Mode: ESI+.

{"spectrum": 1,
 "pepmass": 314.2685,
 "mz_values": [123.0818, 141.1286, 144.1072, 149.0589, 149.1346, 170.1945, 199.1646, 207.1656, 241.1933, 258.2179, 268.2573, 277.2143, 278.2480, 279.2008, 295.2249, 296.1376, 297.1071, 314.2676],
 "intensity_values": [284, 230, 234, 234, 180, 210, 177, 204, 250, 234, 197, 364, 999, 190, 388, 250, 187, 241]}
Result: The ion is C18H36NO3+. Some main peaks are unassigned, so the spectrum may be mixed. RT 4.6 min.

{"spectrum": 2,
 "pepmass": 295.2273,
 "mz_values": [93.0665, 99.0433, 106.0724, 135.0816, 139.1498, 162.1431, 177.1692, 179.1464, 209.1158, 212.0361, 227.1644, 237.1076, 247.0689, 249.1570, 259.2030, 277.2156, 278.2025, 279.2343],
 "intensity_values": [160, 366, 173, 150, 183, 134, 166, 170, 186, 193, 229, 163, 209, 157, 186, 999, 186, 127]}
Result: Ion C18H31O3+, likely [M+H]+ of C18H30O3; structure open. RT 4.7 min.

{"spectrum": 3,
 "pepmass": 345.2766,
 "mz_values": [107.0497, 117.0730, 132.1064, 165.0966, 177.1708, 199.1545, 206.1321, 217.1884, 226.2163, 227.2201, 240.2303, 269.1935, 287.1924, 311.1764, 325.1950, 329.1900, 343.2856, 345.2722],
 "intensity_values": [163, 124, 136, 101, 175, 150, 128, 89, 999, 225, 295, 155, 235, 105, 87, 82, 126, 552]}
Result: Ion formula probably C18H37N2O4+. A better scan would help confirm this. RT 4.6 min.

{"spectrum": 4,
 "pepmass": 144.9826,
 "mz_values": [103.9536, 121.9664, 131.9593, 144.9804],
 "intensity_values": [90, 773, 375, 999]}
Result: Likely inorganic or metal-containing ion. Confidence 0.80. RT 4.5 min.

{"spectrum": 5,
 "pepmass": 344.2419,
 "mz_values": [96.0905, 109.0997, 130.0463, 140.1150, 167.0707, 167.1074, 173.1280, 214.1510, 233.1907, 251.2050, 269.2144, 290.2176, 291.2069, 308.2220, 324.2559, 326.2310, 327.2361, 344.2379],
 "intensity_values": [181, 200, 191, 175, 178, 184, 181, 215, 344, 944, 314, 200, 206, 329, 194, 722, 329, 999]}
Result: Neutral losses: H2O to 326.2310, 2 H2O to 308.2220. RT 4.2 min.

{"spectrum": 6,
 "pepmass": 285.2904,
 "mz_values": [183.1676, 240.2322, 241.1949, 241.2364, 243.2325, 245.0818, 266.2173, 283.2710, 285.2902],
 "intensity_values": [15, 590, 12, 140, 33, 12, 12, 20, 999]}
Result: Tentatively N-[3-(Dimethylamino)propyl]dodecanamide, CCCCCCCCCCCC(=O)NCCCN(C)C or a related isomer (C17H36N2O, [M+H]+). Confidence 0.59. RT 4.7 min.
Peak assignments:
240.2322 C15H30NO+ (loss of C2H7N)
285.2902 C17H37N2O+ precursor
Structure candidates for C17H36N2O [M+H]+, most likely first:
59% N-[3-(Dimethylamino)propyl]dodecanamide, CCCCCCCCCCCC(=O)NCCCN(C)C
7% N-[2-(dimethylamino)ethyl]tridecanamide, CCCCCCCCCCCCC(=O)NCCN(C)C
34% something else

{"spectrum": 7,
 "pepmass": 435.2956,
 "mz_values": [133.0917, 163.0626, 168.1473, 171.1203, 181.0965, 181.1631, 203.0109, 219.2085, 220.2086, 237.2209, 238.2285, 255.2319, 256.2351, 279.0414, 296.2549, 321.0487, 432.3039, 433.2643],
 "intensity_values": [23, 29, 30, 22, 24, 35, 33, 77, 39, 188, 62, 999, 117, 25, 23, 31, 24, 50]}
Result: Ion formula probably C22H43O8+. Confidence 0.57. RT 4.4 min.
Peak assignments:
237.2209 C16H29O+
255.2319 C16H31O2+
Structure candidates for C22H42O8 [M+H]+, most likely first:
20% 16-(beta-glucopyranosyloxy)hexadecanoic acid, O=C(O)CCCCCCCCCCCCCCCOC1OC(CO)C(O)C(O)C1O
3% CCCCCCCCCCCCC(=O)OC(C)COC1OC(CO)C(O)C(O)C1O
77% something else

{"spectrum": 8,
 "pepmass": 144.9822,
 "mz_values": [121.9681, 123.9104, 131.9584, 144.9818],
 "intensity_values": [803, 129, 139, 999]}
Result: Ion formula probably C5H2N2NaS+. A better scan would help confirm this. RT 4.5 min.

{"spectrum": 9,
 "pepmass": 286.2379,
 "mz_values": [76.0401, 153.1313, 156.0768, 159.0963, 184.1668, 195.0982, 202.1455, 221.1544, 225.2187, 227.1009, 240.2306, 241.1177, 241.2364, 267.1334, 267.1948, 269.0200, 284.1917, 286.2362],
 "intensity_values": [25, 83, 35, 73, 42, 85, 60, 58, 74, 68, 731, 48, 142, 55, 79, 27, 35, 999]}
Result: Ion formula probably C16H32NO3+. Confidence 0.64. RT 4.4 min.
Peak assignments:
240.2306 C15H30NO+ (loss of CH2O2)
286.2362 C16H32NO3+ precursor
Structure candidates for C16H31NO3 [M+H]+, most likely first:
11% 2-(2-oxotridecylamino)propanoic acid, CCCCCCCCCCCC(=O)CNC(C)C(=O)O
89% something else

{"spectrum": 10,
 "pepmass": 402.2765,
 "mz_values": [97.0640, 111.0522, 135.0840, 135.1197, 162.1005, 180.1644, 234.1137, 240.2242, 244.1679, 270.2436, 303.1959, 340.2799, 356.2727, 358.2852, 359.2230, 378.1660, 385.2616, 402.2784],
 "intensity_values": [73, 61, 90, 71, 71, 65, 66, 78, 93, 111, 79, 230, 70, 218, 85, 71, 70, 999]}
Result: Neutral losses: CO2 to 358.2852, CH2O2 to 356.2727, C6H10O5 to 240.2242. Ranked ion formulas (unconfirmed): C20H40N3O3S+, score 0.24. RT 4.5 min.

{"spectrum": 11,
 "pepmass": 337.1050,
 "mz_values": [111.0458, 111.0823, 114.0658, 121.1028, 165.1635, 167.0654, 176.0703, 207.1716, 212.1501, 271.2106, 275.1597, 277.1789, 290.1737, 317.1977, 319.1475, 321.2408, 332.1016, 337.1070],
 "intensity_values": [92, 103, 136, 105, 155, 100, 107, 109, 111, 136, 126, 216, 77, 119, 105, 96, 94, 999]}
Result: Ion formula probably C18H18NaO5+. This ion alone may not settle the call. RT 4.3 min.

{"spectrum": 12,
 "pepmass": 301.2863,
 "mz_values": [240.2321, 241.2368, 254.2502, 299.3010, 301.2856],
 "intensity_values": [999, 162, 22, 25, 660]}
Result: Ion C17H37N2O2+, likely [M+H]+ of C17H36N2O2; structure open. A better scan would help confirm this. Confidence 0.86. RT 4.7 min.
Peak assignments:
240.2321 C15H30NO+ (loss of C2H7NO)
301.2856 C17H37N2O2+ precursor
Structure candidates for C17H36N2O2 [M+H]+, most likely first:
40% lauramidopropyl dimethylamine oxide, CCCCCCCCCCCC(=O)NCCC[N+](C)(C)[O-]
60% something else

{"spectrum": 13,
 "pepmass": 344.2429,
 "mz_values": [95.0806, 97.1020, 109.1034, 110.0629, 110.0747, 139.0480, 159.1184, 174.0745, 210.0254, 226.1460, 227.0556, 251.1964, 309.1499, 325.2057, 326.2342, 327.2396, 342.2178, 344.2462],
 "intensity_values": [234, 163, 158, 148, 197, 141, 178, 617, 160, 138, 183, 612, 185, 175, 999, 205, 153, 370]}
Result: Ion formula probably C18H34NO5+. RT 4.3 min.

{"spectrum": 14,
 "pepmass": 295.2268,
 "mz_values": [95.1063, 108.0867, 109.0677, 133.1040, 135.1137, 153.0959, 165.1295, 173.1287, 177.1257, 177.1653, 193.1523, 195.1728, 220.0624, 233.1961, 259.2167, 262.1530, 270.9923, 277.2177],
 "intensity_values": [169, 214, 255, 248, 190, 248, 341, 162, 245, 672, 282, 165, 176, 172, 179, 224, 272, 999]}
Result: The ion is C18H31O3+. Some main peaks are unassigned, so the spectrum may be mixed. RT 4.7 min.

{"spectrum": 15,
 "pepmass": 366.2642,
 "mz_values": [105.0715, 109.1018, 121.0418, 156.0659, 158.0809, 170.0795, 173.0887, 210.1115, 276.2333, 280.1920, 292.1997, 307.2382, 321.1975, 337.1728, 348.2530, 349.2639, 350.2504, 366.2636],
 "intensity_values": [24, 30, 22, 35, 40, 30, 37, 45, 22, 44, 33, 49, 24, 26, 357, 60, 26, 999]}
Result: Ion formula probably C21H36NO4+. Confidence 0.81. RT 4.5 min.
Peak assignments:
109.1018 C8H13+
156.0659 C7H10NO3+
158.0809 C7H12NO3+
170.0795 C8H12NO3+
210.1115 C11H16NO3+
276.2333 C18H30NO+ (loss of C3H6O3)
280.1920 C16H26NO3+ (loss of C5H10O)
348.2530 C21H34NO3+ (loss of H2O)
366.2636 C21H36NO4+ precursor

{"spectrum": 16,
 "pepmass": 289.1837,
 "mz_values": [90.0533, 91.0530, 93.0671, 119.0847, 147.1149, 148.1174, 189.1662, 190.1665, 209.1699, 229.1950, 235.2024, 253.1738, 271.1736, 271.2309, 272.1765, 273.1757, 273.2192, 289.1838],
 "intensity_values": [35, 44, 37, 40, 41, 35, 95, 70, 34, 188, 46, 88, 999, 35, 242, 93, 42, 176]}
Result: Ion C15H29O3S+, likely [M+H]+ of C15H28O3S; structure open. A better scan would help confirm this. Confidence 0.74. RT 4.5 min.
Peak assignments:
91.0530 C7H7+
189.1662 C11H25S+
271.1736 C15H27O2S+ (loss of H2O)
289.1838 C15H29O3S+ precursor

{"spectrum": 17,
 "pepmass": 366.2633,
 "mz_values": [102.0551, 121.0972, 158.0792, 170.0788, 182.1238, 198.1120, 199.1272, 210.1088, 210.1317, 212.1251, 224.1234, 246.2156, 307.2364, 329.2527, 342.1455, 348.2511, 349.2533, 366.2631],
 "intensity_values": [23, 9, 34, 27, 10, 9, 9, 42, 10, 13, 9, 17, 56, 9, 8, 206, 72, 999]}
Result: Ion formula probably C21H36NO4+. RT 4.6 min.

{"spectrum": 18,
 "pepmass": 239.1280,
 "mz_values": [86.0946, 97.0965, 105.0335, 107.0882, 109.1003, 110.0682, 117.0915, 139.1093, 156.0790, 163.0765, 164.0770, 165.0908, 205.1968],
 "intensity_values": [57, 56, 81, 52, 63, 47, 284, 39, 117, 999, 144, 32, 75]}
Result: Ion C13H19O4+, likely [M+H]+ of C13H18O4; structure open. A better scan would help confirm this. Confidence 0.89. RT 4.1 min.
Peak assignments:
105.0335 C7H5O+
109.1003 C8H13+
117.0915 C6H13O2+
163.0765 C10H11O2+ (loss of C3H8O2)

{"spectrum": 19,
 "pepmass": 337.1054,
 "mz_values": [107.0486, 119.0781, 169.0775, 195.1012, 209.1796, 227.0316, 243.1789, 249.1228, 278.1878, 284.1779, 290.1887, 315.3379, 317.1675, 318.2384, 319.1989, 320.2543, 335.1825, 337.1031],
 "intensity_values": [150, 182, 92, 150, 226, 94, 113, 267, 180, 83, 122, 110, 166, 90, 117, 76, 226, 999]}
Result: Ion formula probably C18H18NaO5+. This ion alone may not settle the call. RT 4.2 min.

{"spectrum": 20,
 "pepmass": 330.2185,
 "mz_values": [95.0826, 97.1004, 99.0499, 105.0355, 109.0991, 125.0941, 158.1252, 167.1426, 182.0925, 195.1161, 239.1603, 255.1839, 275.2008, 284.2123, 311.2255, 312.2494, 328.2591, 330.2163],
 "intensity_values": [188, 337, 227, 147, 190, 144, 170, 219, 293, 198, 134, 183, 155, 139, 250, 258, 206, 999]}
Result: Neutral losses: CH2O2 to 284.2123. Fragments with one fitting formula: 97.1004 C7H13+. RT 4.4 min.

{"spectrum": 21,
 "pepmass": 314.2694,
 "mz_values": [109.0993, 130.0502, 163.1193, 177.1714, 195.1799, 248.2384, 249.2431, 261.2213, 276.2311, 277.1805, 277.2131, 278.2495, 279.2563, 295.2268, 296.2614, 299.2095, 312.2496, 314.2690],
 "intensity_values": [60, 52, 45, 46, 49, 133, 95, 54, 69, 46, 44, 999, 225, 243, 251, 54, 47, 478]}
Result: The ion is C18H36NO3+. A better scan would help confirm this. Confidence 0.97. RT 4.5 min.
Peak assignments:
130.0502 C5H8NO3+
248.2384 C17H30N+ (loss of CH6O3)
261.2213 C18H29O+ (loss of 2 H2O + NH3)
278.2495 C18H32NO+ (loss of 2 H2O)
314.2690 C18H36NO3+ precursor

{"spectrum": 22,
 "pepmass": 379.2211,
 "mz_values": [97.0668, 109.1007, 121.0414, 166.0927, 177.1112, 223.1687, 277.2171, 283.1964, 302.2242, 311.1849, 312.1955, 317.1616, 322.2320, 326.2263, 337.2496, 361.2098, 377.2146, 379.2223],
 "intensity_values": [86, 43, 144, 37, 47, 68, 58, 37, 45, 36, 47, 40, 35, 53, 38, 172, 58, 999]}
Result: Neutral losses: H2O to 361.2098. Fragments with one fitting formula: 109.1007 C8H13+. RT 4.2 min.

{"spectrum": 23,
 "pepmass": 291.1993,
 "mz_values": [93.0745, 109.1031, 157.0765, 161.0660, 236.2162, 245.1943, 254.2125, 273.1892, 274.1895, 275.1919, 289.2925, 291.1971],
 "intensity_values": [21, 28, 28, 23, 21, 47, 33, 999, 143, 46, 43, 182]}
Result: Neutral losses: H2O to 273.1892. Ranked ion formulas (unconfirmed): C15H31O3S+, score 0.59. If right, neutral C15H30O3S, [M+H]+. Under C15H31O3S+: fragment formulas: 273.1892 C15H29O2S+, 245.1943 C14H29OS+. RT 4.7 min.

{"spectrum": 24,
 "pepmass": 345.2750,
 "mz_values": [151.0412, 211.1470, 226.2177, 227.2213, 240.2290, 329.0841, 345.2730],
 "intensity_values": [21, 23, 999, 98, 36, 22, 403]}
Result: Tentatively CCCCCCCCCCCC(=O)NCCN(CCO)CC(=O)O or a related isomer (C18H36N2O4, [M+H]+). Confidence 0.69. RT 4.5 min.
Peak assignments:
226.2177 C14H28NO+
345.2730 C18H37N2O4+ precursor
Structure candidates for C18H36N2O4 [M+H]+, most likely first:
69% CCCCCCCCCCCC(=O)NCCN(CCO)CC(=O)O
31% something else

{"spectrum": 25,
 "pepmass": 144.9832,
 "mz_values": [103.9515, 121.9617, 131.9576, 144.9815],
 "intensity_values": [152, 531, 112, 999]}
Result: Ion formula probably C5H2N2NaS+. A better scan would help confirm this. RT 4.5 min.

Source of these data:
Sample origin: Homo sapiens
MS platform: maXis
Preparation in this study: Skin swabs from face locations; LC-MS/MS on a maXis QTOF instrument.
Material: facial skin swab
Time: day 14, 0 hours after use
Treatment: Colgate facial cleanser
Title: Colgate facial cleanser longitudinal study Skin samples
Keywords: Facial cleanser, skin, temporal
Repository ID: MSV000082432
